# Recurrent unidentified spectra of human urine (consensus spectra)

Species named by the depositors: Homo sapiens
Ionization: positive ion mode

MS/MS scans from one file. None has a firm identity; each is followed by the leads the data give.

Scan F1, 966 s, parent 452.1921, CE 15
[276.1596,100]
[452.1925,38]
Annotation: Tentative composition C22H30NO9+. Confidence 0.66.
Peak assignments: 452.1925 C22H30NO9+ precursor; 276.1596 C16H22NO3+

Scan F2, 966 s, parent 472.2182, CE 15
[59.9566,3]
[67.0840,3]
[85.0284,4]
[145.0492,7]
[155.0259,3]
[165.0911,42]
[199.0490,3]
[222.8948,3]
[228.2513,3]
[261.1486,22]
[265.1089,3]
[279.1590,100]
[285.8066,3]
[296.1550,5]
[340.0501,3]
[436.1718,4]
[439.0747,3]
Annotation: [M+NH4]+ of C22H30O10; a weak lead is alpha-CEHC glucuronide, Cc1c(C)c2c(c(C)c1OC1OC(C(=O)O)C(O)C(O)C1O)CCC(C)(CCC(=O)O)O2 or something close to it. Likely class: Organooxygen compounds. Confidence 0.57.
Peak assignments: 279.1590 C16H23O4+; 261.1486 C16H21O3+; 165.0911 C10H13O2+; 145.0492 C6H9O4+; 85.0284 C4H5O2+

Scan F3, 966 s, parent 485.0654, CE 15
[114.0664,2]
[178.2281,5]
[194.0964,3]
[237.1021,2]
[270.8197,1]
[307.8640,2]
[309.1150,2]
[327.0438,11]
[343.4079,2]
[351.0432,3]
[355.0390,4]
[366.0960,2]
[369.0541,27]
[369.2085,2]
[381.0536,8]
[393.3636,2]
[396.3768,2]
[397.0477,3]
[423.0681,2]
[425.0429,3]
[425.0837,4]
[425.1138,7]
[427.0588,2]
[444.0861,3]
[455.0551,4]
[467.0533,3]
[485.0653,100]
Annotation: Mass differences fit CH2O to 455.0551. Small ions: 114.0664 C4H8N3O+. No confident formula. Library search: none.

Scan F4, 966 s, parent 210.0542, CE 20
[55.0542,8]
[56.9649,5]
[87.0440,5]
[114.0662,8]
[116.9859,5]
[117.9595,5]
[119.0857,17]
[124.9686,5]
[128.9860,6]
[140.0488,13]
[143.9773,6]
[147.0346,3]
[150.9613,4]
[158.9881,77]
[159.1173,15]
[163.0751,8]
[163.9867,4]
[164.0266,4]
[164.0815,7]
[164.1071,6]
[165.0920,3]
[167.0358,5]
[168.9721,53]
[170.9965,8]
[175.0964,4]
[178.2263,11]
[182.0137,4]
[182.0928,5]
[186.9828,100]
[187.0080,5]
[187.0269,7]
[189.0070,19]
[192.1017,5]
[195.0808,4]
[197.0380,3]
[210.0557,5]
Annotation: Small ions: 114.0662 C4H8N3O+, 87.0440 C4H7O2+, 55.0542 C4H7+. No confident formula. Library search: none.

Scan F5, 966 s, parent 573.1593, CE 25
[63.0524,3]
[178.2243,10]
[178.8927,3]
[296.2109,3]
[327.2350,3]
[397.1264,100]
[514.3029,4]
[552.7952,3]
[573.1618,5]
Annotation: Tentative composition C26H30NaO13+. Another ion of the same compound would help confirm this. Confidence 0.69.
Peak assignments: 573.1618 C26H30NaO13+ precursor; 397.1264 C20H22NaO7+

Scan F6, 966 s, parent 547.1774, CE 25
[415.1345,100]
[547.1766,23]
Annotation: Mass differences fit C5H8O4 to 415.1345. Ranked ion formulas (unconfirmed): C22H31N2O14+ (64% of fragment height). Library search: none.

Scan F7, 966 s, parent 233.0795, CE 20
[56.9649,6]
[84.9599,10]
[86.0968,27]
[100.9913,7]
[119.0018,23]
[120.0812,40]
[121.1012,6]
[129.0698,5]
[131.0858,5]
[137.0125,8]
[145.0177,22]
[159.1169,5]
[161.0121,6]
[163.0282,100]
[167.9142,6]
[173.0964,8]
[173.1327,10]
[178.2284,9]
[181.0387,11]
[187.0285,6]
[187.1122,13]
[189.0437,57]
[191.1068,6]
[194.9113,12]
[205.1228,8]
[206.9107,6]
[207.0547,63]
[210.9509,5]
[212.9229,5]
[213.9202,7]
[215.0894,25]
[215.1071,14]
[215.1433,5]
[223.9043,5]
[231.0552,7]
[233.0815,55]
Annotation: Small ions: 129.0698 C10H9+, 121.1012 C9H13+, 86.0968 C5H12N+. Commonly read as 86.0968 (leucine or isoleucine immonium), though other structures fit. No confident formula. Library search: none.

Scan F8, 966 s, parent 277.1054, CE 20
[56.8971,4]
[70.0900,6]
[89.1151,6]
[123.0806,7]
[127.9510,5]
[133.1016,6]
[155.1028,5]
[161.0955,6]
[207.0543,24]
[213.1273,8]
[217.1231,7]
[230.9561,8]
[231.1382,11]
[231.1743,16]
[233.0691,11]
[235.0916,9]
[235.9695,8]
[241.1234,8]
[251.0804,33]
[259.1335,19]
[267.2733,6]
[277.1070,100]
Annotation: Small ions: 133.1016 C10H13+, 123.0806 C8H11O+. No confident formula. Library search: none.

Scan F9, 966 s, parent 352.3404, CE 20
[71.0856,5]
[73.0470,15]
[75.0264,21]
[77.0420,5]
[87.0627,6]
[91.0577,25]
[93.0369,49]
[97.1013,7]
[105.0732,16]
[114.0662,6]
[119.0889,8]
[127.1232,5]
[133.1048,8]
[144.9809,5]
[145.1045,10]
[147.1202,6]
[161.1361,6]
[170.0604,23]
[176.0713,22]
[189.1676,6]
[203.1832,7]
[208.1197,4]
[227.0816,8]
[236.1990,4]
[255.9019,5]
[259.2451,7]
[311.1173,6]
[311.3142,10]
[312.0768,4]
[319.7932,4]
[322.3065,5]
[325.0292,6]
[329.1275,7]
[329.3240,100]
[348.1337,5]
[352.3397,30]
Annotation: Small ions: 127.1232 C7H15N2+, 114.0662 C4H8N3O+, 97.1013 C7H13+, 71.0856 C5H11+. No confident formula. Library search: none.

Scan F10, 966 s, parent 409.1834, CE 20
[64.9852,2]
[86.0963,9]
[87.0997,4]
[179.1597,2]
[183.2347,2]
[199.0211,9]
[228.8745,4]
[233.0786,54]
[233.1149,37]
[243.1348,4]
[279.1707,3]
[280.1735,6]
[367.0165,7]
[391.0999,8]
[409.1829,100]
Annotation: Small ions: 86.0963 C5H12N+. Commonly read as 86.0963 (leucine or isoleucine immonium), though other structures fit. No confident formula. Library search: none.

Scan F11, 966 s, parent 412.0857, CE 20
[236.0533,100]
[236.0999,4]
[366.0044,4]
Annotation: Mass differences fit C6H8O6 to 236.0533. Ranked ion formulas (unconfirmed): C21H18NO6S+ (46% of fragment height). If right, neutral C21H17NO6S, [M+H]+. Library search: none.

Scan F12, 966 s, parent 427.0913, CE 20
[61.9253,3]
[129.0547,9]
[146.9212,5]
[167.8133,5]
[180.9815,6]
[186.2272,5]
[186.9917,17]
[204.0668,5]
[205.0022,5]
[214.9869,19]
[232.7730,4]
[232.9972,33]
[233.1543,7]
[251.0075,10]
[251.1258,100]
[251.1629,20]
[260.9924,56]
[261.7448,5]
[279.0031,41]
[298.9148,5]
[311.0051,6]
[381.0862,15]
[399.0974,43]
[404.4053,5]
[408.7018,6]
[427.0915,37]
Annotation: Mass differences fit CO to 399.0974, CH2O2 to 381.0862. Small ions: 129.0547 C6H9O3+. No confident formula. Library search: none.

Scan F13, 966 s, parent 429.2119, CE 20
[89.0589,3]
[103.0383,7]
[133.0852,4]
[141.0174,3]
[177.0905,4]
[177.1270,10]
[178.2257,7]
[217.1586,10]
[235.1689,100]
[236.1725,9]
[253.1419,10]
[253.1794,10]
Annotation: Tentative composition C21H33O9+. Confidence 0.50.
Peak assignments: 253.1794 C15H25O3+; 235.1689 C15H23O2+; 217.1586 C15H21O+; 177.1270 C12H17O+; 177.0905 C11H13O2+; 133.0852 C6H13O3+; 103.0383 C4H7O3+

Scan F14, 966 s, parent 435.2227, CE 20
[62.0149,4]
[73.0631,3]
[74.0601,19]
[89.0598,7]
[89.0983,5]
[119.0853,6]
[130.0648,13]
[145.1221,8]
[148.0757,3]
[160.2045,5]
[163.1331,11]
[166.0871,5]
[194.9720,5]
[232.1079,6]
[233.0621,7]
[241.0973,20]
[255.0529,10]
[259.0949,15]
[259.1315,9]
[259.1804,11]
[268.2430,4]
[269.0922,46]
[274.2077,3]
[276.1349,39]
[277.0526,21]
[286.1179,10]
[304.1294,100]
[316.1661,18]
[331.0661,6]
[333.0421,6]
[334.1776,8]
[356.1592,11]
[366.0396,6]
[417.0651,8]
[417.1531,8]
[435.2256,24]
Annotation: Small ions: 163.1331 C8H19O3+, 145.1221 C8H17O2+, 119.0853 C9H11+, 89.0598 C4H9O2+, 74.0601 C3H8NO+. No confident formula. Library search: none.

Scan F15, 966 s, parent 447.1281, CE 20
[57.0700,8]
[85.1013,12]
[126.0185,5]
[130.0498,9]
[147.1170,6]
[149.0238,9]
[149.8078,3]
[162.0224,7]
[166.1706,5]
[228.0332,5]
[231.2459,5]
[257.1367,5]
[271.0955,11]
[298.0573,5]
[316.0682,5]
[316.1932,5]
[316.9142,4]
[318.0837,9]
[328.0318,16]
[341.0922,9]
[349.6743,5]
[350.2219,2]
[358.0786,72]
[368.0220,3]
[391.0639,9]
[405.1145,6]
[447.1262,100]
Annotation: Mass differences fit C6H8O6 to 271.0955. Small ions: 147.1170 C11H15+, 130.0498 C5H8NO3+, 126.0185 C5H4NO3+, 85.1013 C6H13+, 57.0700 C4H9+. No confident formula. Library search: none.

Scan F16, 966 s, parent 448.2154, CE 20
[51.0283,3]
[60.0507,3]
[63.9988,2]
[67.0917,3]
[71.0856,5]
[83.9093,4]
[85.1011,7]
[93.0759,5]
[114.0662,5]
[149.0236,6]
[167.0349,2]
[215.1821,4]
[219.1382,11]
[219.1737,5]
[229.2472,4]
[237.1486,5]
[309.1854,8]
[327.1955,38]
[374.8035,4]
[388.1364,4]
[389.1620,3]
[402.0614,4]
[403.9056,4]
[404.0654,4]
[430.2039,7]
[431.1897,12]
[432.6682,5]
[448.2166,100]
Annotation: Tentative composition C24H34NO5S+. Confidence 0.79.
Peak assignments: 448.2166 C24H34NO5S+ precursor; 431.1897 C24H31O5S+ loss of NH3; 327.1955 C21H27O3+; 309.1854 C21H25O2+; 237.1486 C14H21O3+; 219.1737 C15H23O+; 219.1382 C14H19O2+; 167.0349 C8H7O4+; 149.0236 C8H5O3+; 85.1011 C6H13+; 71.0856 C5H11+
